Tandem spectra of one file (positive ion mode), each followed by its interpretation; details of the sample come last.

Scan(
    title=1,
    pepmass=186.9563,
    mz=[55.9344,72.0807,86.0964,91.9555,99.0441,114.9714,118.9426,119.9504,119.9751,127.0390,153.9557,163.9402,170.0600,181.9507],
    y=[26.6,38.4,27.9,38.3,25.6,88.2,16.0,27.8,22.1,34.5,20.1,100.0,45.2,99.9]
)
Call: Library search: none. Formula: undetermined. Retention 2.3 min.

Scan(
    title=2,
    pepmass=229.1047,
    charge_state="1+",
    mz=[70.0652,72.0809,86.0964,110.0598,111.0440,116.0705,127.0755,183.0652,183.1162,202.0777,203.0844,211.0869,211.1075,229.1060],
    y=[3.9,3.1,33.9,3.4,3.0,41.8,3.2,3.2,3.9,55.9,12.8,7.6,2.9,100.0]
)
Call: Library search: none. Formula: undetermined. Small ions: 110.0598 C6H8NO+, 86.0964 C5H12N+, 72.0809 C4H10N+, 70.0652 C4H8N+. Possible markers: 86.0964 (leucine or isoleucine immonium). Retention 2.3 min.

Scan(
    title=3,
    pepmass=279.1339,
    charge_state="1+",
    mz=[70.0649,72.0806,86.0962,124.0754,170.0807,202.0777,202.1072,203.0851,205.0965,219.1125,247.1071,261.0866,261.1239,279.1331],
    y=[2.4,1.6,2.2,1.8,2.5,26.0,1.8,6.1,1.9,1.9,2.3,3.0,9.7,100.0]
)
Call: Composition C14H19N2O4+; not identified further. This ion alone may not settle the call. Retention 2.3 min.

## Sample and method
Listed for the study as a whole: Synechococcus, environmental samples
MS platform: Orbitrap Exploris 480
Preparation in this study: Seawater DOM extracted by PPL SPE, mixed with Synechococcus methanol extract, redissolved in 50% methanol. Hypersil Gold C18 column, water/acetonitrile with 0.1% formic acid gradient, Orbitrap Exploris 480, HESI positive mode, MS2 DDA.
Study design: An interlaboratory ring trial of LC-MS/MS on dissolved organic matter (DOM) from seawater mixed with a Synechococcus algal extract at defined proportions. The design compares sample mixes of marine DOM and algal extract, with blanks and QC mixes, to test reproducibility across laboratories.
Method: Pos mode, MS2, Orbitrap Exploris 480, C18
Material: DOM extract with medium algal extract (15 ug)
Dataset: DOM Interlab Ring Trial LCMS - Lab 26
Repository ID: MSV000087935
